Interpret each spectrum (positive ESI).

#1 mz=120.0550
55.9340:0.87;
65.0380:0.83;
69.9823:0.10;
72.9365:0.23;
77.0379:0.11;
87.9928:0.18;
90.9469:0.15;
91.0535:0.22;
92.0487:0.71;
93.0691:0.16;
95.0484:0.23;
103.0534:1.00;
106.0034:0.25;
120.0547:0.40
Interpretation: Composition C6H6N3+; not identified further. Elutes at 521 s.

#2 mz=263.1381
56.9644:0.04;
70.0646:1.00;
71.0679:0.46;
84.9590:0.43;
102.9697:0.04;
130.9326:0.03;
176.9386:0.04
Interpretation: Tentative composition C14H19N2O3+. Another ion of the same compound would help confirm this. Elutes at 521 s.
Peaks: 70.0646 = C4H8N+

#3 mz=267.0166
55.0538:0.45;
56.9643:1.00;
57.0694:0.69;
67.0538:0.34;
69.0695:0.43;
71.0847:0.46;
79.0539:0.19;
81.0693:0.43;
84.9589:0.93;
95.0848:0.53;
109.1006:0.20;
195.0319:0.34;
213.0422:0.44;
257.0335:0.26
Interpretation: Small ions: 81.0693 C6H9+, 79.0539 C6H7+, 69.0695 C5H9+, 67.0538 C5H7+, 57.0694 C4H9+, 55.0538 C4H7+. Formula: undetermined. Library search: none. Elutes at 521 s.

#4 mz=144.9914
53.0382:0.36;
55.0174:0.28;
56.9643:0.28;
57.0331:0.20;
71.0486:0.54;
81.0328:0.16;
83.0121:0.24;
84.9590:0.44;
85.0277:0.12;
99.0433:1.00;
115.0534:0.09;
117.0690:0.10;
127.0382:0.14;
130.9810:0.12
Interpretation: Small ions: 83.0121 C4H3O2+. Formula: undetermined. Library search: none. Elutes at 521 s.

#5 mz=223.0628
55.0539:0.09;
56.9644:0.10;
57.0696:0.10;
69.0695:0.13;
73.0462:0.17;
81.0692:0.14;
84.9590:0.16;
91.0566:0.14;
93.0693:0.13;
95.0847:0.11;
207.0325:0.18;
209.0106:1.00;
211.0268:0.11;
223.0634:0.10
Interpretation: Small ions: 95.0847 C7H11+, 93.0693 C7H9+, 81.0692 C6H9+, 69.0695 C5H9+, 57.0696 C4H9+, 55.0539 C4H7+. Formula: undetermined. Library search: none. Elutes at 521 s.

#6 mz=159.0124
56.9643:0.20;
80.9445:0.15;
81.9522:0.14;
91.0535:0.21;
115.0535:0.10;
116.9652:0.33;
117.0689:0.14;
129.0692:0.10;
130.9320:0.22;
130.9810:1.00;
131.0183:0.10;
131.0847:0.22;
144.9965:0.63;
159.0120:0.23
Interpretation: Mass differences fit CO to 131.0183, C2H4 to 130.9810, C3H6 to 116.9652. Formula: undetermined. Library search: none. Elutes at 522 s.

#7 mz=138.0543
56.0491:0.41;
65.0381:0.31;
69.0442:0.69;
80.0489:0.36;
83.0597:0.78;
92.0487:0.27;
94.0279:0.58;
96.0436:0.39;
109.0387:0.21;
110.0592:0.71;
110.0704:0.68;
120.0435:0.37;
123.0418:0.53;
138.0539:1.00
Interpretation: Composition C7H8NO2+; not identified further. Elutes at 522 s.
Peaks: 56.0491 = C3H6N+; 65.0381 = C5H5+; 80.0489 = C5H6N+; 92.0487 = C6H6N+; 94.0279 = C5H4NO+; 96.0436 = C5H6NO+; 110.0592 = C6H8NO+; 120.0435 = C7H6NO+; 138.0539 = precursor

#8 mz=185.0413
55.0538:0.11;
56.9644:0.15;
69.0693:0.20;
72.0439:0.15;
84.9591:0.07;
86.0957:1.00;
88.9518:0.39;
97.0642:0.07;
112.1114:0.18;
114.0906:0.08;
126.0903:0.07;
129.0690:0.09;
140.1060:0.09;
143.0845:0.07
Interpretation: Small ions: 55.0538 C4H7+. Formula: undetermined. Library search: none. Elutes at 522 s.

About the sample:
Sample origin: Homo sapiens
Acquired on: Orbitrap Fusion Lumos
Method: C18 HSS T3, positive mode
Material: plasma (NIST SRM 1950)
Extract: cold ethanol protein precipitation
Title: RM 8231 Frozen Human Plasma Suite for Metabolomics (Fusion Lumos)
